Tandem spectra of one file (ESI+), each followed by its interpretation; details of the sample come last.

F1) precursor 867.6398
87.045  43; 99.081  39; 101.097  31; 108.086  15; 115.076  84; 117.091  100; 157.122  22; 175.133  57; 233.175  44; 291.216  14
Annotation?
Low-mass fragments fit 117.091 C6H13O2+, 115.076 C6H11O2+, 101.097 C6H13O+, 99.081 C6H11O+, 87.045 C4H7O2+. Elutes at 10.9 min.

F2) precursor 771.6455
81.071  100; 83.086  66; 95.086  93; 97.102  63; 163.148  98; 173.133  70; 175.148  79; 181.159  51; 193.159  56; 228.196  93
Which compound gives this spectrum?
Low-mass fragments fit 97.102 C7H13+, 95.086 C7H11+, 83.086 C6H11+, 81.071 C6H9+. Elutes at 10.9 min.

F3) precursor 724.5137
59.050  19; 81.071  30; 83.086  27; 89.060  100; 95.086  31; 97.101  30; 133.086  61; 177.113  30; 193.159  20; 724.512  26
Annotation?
Low-mass fragments fit 133.086 C6H13O3+, 97.101 C7H13+, 95.086 C7H11+, 89.060 C4H9O2+, 83.086 C6H11+, 81.071 C6H9+. Commonly read as 133.086 (polyethylene glycol unit), 89.060 (polyethylene glycol unit), though other structures fit. Elutes at 11.0 min.

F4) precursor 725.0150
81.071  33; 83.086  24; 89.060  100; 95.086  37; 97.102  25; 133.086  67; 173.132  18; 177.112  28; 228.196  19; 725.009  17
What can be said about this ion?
Low-mass fragments fit 97.102 C7H13+, 95.086 C7H11+, 89.060 C4H9O2+, 83.086 C6H11+, 81.071 C6H9+. Commonly read as 89.060 (polyethylene glycol unit), though other structures fit. Elutes at 11.0 min.

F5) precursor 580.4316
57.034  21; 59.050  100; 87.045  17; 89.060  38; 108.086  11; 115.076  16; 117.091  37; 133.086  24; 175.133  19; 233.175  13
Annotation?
Low-mass fragments fit 133.086 C6H13O3+, 117.091 C6H13O2+, 115.076 C6H11O2+, 89.060 C4H9O2+, 87.045 C4H7O2+. Commonly read as 133.086 (polyethylene glycol unit), 89.060 (polyethylene glycol unit), though other structures fit. Elutes at 11.0 min.

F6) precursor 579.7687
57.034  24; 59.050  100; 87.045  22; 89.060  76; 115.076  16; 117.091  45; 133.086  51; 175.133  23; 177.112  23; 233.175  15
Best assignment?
Low-mass fragments fit 133.086 C6H13O3+, 117.091 C6H13O2+, 115.076 C6H11O2+, 89.060 C4H9O2+, 87.045 C4H7O2+. Commonly read as 133.086 (polyethylene glycol unit), 89.060 (polyethylene glycol unit), though other structures fit. Elutes at 11.0 min.

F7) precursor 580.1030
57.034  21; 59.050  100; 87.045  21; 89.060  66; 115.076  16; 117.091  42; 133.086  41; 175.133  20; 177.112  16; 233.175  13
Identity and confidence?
Low-mass fragments fit 133.086 C6H13O3+, 117.091 C6H13O2+, 115.076 C6H11O2+, 89.060 C4H9O2+, 87.045 C4H7O2+. Commonly read as 133.086 (polyethylene glycol unit), 89.060 (polyethylene glycol unit), though other structures fit. Elutes at 11.0 min.

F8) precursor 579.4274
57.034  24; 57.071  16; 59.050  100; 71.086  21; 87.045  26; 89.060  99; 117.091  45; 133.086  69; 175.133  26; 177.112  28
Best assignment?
Low-mass fragments fit 133.086 C6H13O3+, 117.091 C6H13O2+, 89.060 C4H9O2+, 87.045 C4H7O2+, 71.086 C5H11+. Commonly read as 133.086 (polyethylene glycol unit), 89.060 (polyethylene glycol unit), though other structures fit. Elutes at 11.0 min.

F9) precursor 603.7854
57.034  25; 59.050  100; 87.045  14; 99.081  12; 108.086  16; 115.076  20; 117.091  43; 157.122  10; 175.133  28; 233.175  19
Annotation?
Low-mass fragments fit 117.091 C6H13O2+, 115.076 C6H11O2+, 99.081 C6H11O+, 87.045 C4H7O2+. Elutes at 11.0 min.

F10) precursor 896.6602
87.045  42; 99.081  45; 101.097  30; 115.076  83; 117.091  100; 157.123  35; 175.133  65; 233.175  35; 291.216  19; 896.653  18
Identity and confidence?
Low-mass fragments fit 157.123 C9H17O2+, 117.091 C6H13O2+, 115.076 C6H11O2+, 101.097 C6H13O+, 99.081 C6H11O+, 87.045 C4H7O2+. Elutes at 11.0 min.

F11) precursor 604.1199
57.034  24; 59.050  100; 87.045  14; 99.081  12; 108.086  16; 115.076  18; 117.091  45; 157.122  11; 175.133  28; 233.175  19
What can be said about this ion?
Low-mass fragments fit 117.091 C6H13O2+, 115.076 C6H11O2+, 99.081 C6H11O+, 87.045 C4H7O2+. Elutes at 11.1 min.

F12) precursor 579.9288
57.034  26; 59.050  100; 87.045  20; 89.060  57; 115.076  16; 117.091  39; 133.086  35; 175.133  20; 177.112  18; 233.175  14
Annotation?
Low-mass fragments fit 133.086 C6H13O3+, 117.091 C6H13O2+, 115.076 C6H11O2+, 89.060 C4H9O2+, 87.045 C4H7O2+. Commonly read as 133.086 (polyethylene glycol unit), 89.060 (polyethylene glycol unit), though other structures fit. Elutes at 11.1 min.

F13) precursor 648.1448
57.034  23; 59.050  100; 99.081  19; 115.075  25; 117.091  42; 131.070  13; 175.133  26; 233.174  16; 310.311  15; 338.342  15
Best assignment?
Low-mass fragments fit 117.091 C6H13O2+, 115.075 C6H11O2+, 99.081 C6H11O+. Elutes at 11.2 min.

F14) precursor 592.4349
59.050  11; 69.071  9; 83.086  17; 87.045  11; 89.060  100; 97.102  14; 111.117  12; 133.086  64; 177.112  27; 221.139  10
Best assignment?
Formula candidates: C31H63NO7P+ (score 0.33, explains 81%). Low-mass fragments fit 133.086 C6H13O3+, 111.117 C8H15+, 97.102 C7H13+, 89.060 C4H9O2+, 87.045 C4H7O2+, 83.086 C6H11+, 69.071 C5H9+. Commonly read as 133.086 (polyethylene glycol unit), 89.060 (polyethylene glycol unit), though other structures fit. Elutes at 11.2 min.

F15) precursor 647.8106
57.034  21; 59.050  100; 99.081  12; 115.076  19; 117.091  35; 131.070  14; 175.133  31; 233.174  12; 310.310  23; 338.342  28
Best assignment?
Low-mass fragments fit 131.070 C6H11O3+, 117.091 C6H13O2+, 115.076 C6H11O2+, 99.081 C6H11O+. Elutes at 11.3 min.

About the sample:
Organism or sample type: Natronolimnobius baerhuensis
Instrument: Q Exactive
Study design: Intact polar lipids of haloarchaea isolated from hypersaline lakes were profiled by LC-MS/MS. Each species or strain was run once, so the design compares organisms without replicates.
Material: archaeal cells, intact polar lipids
Strain: JCM 12253
Study: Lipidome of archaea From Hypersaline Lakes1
